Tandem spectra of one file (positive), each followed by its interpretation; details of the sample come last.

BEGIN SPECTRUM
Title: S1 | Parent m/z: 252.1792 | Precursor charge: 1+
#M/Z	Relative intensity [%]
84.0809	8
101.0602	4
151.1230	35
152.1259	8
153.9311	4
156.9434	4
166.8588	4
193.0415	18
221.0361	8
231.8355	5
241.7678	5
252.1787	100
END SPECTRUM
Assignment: Small ions: 84.0809 C5H10N+. Possible markers: 84.0809 (lysine or pipecolate immonium). RT = 2.1 min

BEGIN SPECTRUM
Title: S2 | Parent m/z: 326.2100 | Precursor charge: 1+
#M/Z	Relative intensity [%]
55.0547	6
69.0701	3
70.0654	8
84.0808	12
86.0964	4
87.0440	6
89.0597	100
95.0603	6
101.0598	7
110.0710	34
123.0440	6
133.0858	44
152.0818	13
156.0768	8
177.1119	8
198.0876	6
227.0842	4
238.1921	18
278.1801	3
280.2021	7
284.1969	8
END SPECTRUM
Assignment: Candidate ion formulas, none certain: C13H32N3O4S+ (score 0.69, explains 85%). If right, neutral C13H31N3O4S, [M+H]+. If C13H32N3O4S+: assigned ions: 238.1921 C13H24N3O+, 177.1119 C8H17O4+, 156.0768 C6H10N3O2+, 152.0818 C7H10N3O+, 133.0858 C6H13O3+, 123.0440 C7H7O2+, 110.0710 C5H8N3+, 101.0598 C5H9O2+, 95.0603 C5H7N2+, 89.0597 C4H9O2+, 87.0440 C4H7O2+, 84.0808 C5H10N+, 70.0654 C4H8N+, 55.0547 C4H7+. RT = 2.3 min

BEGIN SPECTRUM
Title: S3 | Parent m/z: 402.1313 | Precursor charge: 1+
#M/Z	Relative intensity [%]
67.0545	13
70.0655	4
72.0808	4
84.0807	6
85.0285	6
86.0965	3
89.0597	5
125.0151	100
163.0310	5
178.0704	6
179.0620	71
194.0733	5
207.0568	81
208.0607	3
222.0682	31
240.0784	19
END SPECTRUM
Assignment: Candidate ion formulas, none certain: C17H25NO8P+ (score 0.65, explains 100%). If C17H25NO8P+: peaks explained: 240.0784 C11H15NO3P+, 178.0704 C6H12NO5+, 89.0597 C4H9O2+, 85.0285 C4H5O2+, 67.0545 C5H7+. Mass differences fit C6H10O5 to 240.0784, C6H12O6 to 222.0682. RT = 3.3 min

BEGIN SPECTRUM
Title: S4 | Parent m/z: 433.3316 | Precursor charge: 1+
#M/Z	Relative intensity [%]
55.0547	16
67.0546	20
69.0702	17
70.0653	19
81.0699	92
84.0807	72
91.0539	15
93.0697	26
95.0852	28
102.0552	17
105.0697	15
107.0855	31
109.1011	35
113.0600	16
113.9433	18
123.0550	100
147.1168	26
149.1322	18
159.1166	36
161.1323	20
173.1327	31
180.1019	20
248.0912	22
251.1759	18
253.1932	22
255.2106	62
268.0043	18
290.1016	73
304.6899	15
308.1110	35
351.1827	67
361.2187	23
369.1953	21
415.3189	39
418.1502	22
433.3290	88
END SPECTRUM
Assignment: Small ions: 173.1327 C13H17+, 161.1323 C12H17+, 159.1166 C12H15+, 149.1322 C11H17+, 147.1168 C11H15+, 123.0550 C6H7N2O+, 113.0600 C6H9O2+, 109.1011 C8H13+, 107.0855 C8H11+, 105.0697 C8H9+, 102.0552 C4H8NO2+, 95.0852 C7H11+, 93.0697 C7H9+, 91.0539 C7H7+, 84.0807 C5H10N+, 81.0699 C6H9+, 70.0653 C4H8N+, 69.0702 C5H9+, 67.0546 C5H7+, 55.0547 C4H7+. Possible markers: 84.0807 (lysine or pipecolate immonium), 70.0653 (proline immonium). RT = 3.7 min

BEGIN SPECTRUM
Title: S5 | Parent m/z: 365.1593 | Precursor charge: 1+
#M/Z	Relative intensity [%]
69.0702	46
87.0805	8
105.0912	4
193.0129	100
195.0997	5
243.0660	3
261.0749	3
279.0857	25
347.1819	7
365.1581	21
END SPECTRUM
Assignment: Best ion formula, uncertain: C19H25O7+. RT = 4.1 min.
Annotated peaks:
69.0702 = C5H9+
87.0805 = C5H11O+
193.0129 = C9H5O5+ (C10H20O2 lost)
279.0857 = C14H15O6+ (C5H10O lost)
365.1581 = C19H25O7+ precursor

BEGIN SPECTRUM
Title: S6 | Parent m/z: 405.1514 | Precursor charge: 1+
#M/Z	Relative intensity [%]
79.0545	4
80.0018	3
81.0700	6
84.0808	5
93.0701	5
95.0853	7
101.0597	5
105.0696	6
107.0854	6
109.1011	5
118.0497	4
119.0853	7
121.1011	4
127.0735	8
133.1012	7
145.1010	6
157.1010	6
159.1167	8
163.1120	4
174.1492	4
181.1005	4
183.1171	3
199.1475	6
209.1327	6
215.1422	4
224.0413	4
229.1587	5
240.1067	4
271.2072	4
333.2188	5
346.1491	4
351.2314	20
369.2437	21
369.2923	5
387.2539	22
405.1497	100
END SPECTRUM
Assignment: Small ions: 174.1492 C9H20NO2+, 163.1120 C11H15O+, 159.1167 C12H15+, 157.1010 C12H13+, 145.1010 C11H13+, 133.1012 C10H13+, 121.1011 C9H13+, 119.0853 C9H11+, 118.0497 C4H8NO3+, 109.1011 C8H13+, 107.0854 C8H11+, 105.0696 C8H9+, 101.0597 C5H9O2+, 95.0853 C7H11+, 93.0701 C7H9+, 84.0808 C5H10N+, 81.0700 C6H9+, 79.0545 C6H7+. Possible markers: 84.0808 (lysine or pipecolate immonium). RT = 4.1 min

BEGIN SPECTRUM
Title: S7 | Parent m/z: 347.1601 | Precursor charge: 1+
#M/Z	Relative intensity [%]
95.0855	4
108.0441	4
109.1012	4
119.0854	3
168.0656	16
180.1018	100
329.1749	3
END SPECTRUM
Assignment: Candidate ion formulas, none certain: C18H23N2O5+ (score 0.59, explains 86%). If right, neutral C18H22N2O5, [M+H]+. If C18H23N2O5+: main product ions: 180.1018 C10H14NO2+, 168.0656 C8H10NO3+, 95.0855 C7H11+. RT = 4.5 min

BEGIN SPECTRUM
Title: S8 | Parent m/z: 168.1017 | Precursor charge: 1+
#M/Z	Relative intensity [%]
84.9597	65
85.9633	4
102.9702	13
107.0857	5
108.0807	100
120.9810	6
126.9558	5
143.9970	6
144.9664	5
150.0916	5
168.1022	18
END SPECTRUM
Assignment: Best ion formula, uncertain: C9H14NO2+. RT = 5.2 min.
Annotated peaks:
107.0857 = C8H11+ (CH3NO2 lost)
108.0807 = C7H10N+ (C2H4O2 lost)
150.0916 = C9H12NO+ (H2O lost)
168.1022 = C9H14NO2+ precursor

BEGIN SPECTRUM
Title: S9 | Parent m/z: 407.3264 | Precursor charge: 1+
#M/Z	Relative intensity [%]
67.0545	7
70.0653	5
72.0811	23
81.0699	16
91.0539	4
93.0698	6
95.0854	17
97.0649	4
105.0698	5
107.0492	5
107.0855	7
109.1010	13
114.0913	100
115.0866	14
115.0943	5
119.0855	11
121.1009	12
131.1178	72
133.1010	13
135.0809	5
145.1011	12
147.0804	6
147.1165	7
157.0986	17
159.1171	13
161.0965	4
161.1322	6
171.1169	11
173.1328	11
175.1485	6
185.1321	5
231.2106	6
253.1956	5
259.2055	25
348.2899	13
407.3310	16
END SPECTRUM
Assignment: C24H43N2O3+; most likely C24H42N2O3 as [M+H]+. No structure assigned. RT = 5.2 min.
Annotated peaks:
67.0545 = C5H7+
70.0653 = C4H8N+
72.0811 = C4H10N+
81.0699 = C6H9+
91.0539 = C7H7+
93.0698 = C7H9+
95.0854 = C7H11+
97.0649 = C6H9O+
105.0698 = C8H9+
107.0492 = C7H7O+
107.0855 = C8H11+
109.1010 = C8H13+
114.0913 = C6H12NO+
115.0866 = C5H11N2O+
119.0855 = C9H11+
121.1009 = C9H13+
131.1178 = C6H15N2O+
133.1010 = C10H13+
135.0809 = C9H11O+
145.1011 = C11H13+
147.0804 = C10H11O+
147.1165 = C11H15+
159.1171 = C12H15+
161.0965 = C11H13O+
161.1322 = C12H17+
171.1169 = C13H15+
173.1328 = C13H17+
175.1485 = C13H19+
185.1321 = C14H17+
231.2106 = C17H27+ (C7H16N2O3 lost)
259.2055 = C18H27O+ (C6H16N2O2 lost)
348.2899 = C22H38NO2+ (C2H5NO lost)
407.3310 = C24H43N2O3+ precursor

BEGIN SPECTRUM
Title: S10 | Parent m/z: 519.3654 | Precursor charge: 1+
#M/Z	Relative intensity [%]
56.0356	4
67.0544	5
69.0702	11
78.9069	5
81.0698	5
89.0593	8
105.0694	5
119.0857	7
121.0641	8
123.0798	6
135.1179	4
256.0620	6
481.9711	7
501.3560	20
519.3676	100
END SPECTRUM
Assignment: Best ion formula, uncertain: C29H52NaO6+. RT = 5.3 min.
Annotated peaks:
67.0544 = C5H7+
69.0702 = C5H9+
81.0698 = C6H9+
105.0694 = C8H9+
119.0857 = C9H11+
121.0641 = C8H9O+
123.0798 = C8H11O+
501.3560 = C29H50NaO5+ (H2O lost)
519.3676 = C29H52NaO6+ precursor

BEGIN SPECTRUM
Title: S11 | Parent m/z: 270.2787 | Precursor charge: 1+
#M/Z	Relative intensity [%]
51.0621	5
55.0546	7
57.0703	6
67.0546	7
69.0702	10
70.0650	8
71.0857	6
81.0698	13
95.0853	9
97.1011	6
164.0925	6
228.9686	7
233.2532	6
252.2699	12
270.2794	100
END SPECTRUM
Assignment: C17H36NO+; most likely C17H35NO as [M+H]+. No structure assigned. RT = 6.0 min.
Annotated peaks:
55.0546 = C4H7+
57.0703 = C4H9+
67.0546 = C5H7+
69.0702 = C5H9+
70.0650 = C4H8N+
71.0857 = C5H11+ (C12H25NO lost)
81.0698 = C6H9+ (C11H27NO lost)
95.0853 = C7H11+ (C10H25NO lost)
97.1011 = C7H13+ (C10H23NO lost)
270.2794 = C17H36NO+ precursor
Structure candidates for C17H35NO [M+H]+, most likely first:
1-deoxymethyl-3-dehydrosphinganine, CCCCCCCCCCCCCCCC(=O)CN (0.30)
2-aminoheptadec-3-en-1-ol, CCCCCCCCCCCCCC=CC(N)CO (0.04)
none of these (0.66)

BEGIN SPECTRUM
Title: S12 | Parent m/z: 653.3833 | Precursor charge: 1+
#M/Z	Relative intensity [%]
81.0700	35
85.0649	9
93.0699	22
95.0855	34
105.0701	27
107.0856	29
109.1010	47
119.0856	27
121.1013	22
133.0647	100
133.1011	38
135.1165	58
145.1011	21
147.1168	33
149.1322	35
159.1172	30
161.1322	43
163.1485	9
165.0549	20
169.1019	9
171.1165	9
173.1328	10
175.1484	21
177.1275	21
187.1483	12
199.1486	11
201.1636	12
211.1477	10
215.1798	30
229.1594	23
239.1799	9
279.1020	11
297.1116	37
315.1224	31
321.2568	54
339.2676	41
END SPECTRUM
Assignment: Candidate ion formulas, none certain: C42H53O6+ (score 0.43, explains 100%). Small ions: 173.1328 C13H17+, 171.1165 C13H15+, 163.1485 C12H19+, 161.1322 C12H17+, 159.1172 C12H15+, 149.1322 C11H17+, 147.1168 C11H15+, 145.1011 C11H13+, 135.1165 C10H15+, 133.1011 C10H13+, 121.1013 C9H13+, 119.0856 C9H11+, 109.1010 C8H13+, 107.0856 C8H11+, 105.0701 C8H9+, 95.0855 C7H11+, 93.0699 C7H9+, 85.0649 C5H9O+, 81.0700 C6H9+. RT = 6.8 min

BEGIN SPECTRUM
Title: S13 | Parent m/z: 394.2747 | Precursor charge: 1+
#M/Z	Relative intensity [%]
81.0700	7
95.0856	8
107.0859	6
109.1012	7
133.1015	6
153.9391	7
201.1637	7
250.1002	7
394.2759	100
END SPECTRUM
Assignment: C21H41NNaO2S+; most likely C21H41NO2S as [M+Na]+. No structure assigned. This ion alone may not settle the call. RT = 7.3 min.
Annotated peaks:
81.0700 = C6H9+
95.0856 = C7H11+
107.0859 = C8H11+
109.1012 = C8H13+
133.1015 = C10H13+
201.1637 = C15H21+ (C6H20NNaO2S lost)
394.2759 = C21H41NNaO2S+ precursor

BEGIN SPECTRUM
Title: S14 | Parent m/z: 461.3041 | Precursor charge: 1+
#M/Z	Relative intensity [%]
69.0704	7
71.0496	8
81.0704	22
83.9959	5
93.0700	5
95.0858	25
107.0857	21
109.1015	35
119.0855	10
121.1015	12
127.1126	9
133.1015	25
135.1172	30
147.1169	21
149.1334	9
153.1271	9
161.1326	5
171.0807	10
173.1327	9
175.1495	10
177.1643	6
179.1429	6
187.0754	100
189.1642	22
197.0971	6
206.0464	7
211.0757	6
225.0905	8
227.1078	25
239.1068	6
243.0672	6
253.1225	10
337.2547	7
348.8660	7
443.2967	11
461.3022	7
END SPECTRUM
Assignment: C31H41O3+; most likely C31H40O3 as [M+H]+. No structure assigned. RT = 7.8 min.
Annotated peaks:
69.0704 = C5H9+
71.0496 = C4H7O+
81.0704 = C6H9+
93.0700 = C7H9+
95.0858 = C7H11+
107.0857 = C8H11+
109.1015 = C8H13+
119.0855 = C9H11+
121.1015 = C9H13+
127.1126 = C8H15O+
133.1015 = C10H13+
135.1172 = C10H15+
147.1169 = C11H15+
149.1334 = C11H17+
153.1271 = C10H17O+
161.1326 = C12H17+
171.0807 = C12H11O+
173.1327 = C13H17+
177.1643 = C13H21+
179.1429 = C12H19O+
187.0754 = C12H11O2+
189.1642 = C14H21+
211.0757 = C14H11O2+
225.0905 = C15H13O2+
239.1068 = C16H15O2+
253.1225 = C17H17O2+
461.3022 = C31H41O3+ precursor
Structure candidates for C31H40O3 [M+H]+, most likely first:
CC(=CCCC(C)=CCC1=C(C)C(=O)c2ccccc2C1=O)CCC=C(C)CCC1OC1(C)C (0.21)
omega-hydroxymenaquinone-4, CC(=CCCC(C)=CCCC(C)=CCCC(C)=CCC1=C(C)C(=O)c2ccccc2C1=O)CO (0.11)
none of these (0.68)

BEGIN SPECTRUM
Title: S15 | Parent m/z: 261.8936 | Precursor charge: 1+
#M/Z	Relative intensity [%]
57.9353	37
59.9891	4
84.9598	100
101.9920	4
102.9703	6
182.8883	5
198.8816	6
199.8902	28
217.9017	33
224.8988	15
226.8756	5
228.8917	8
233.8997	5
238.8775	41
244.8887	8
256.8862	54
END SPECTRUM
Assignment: Likely inorganic or metal-containing ion. RT = 11.9 min

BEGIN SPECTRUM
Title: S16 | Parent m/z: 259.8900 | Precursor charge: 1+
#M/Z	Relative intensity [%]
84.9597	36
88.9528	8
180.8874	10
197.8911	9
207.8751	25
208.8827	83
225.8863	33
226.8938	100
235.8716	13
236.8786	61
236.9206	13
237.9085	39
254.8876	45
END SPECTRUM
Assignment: Likely inorganic or metal-containing ion. RT = 12.0 min

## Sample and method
Organism or sample type: Mus musculus
Mass spectrometer: Q Exactive
Study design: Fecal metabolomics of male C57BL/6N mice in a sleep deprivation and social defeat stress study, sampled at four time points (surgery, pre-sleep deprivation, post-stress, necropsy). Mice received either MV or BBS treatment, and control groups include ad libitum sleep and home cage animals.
This injection: time: surgery; extract: methanol-water (1:1); strain: C57BL/6N; treatment: BBS (control); latitude and longitude as deposited: 42.06 N, 87.67 W; method: C18 reverse phase, positive mode, Q Exactive; material: stool; sleep: ad libitum
Dataset: ONR Primary - Stool
MassIVE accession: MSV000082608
